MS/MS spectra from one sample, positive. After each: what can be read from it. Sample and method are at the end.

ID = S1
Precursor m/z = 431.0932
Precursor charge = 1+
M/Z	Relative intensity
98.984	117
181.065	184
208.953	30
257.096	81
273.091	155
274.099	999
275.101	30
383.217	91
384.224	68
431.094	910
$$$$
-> Candidate ion formulas, none certain: C15H20N4O9P+ 0.18. Elutes at 6.5 min.

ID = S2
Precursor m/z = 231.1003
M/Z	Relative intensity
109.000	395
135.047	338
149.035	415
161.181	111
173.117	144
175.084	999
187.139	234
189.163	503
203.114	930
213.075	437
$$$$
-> The ion is C14H15O3+. A better scan would help confirm this. Some main peaks are unassigned, so the spectrum may be mixed. Elutes at 7.4 min.

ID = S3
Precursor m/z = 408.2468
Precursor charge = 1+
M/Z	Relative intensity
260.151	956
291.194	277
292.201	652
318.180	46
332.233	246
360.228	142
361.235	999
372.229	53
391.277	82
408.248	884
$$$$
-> Candidate ion formulas, none certain: C21H34N3O5+ 0.81. If right, neutral C21H33N3O5, [M+H]+. If C21H34N3O5+: peaks explained: 372.229 C21H30N3O3+, 360.228 C20H30N3O3+, 332.233 C19H30N3O2+, 318.180 C17H24N3O3+, 292.201 C16H26N3O2+. Elutes at 6.8 min.

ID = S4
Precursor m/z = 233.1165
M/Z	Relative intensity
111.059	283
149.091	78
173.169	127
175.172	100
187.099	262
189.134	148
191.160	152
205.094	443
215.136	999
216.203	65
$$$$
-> The ion is C14H17O3+. A better scan would help confirm this. Some main peaks are unassigned, so the spectrum may be mixed. Elutes at 6.7 min.

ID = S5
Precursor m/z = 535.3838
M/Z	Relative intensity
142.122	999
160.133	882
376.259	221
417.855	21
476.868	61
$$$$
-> Small ions: 160.133 C8H18NO2+, 142.122 C8H16NO+. Elutes at 8.0 min.

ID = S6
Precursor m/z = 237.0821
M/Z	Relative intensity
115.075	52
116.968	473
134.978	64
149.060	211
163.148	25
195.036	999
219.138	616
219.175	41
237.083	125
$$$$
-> Probably not a sample metabolite as such: calcium adduct ion, CaC8H21O3S+. Elutes at 6.6 min.

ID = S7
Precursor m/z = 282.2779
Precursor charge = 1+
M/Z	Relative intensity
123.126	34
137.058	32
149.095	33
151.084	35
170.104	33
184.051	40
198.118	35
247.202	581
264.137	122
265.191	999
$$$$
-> Best ion formula, uncertain: C18H36NO+. Some main peaks are unassigned, so the spectrum may be mixed. Elutes at 6.8 min.

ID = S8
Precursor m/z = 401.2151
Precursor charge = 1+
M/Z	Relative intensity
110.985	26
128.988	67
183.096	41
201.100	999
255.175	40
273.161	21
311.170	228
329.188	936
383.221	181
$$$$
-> The ion is C20H33O8+. A better scan would help confirm this. Some main peaks are unassigned, so the spectrum may be mixed. Elutes at 7.1 min.

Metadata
Source: Homo sapiens
Acquired on: LTQ Orbitrap Velos
Preparation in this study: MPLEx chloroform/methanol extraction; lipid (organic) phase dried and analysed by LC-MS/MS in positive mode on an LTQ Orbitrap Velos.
Method: lipidomics, positive mode
Treatment: icMERS-CoV infection
Material: Calu-3 2B4 cells
Time: 0 hours
Title: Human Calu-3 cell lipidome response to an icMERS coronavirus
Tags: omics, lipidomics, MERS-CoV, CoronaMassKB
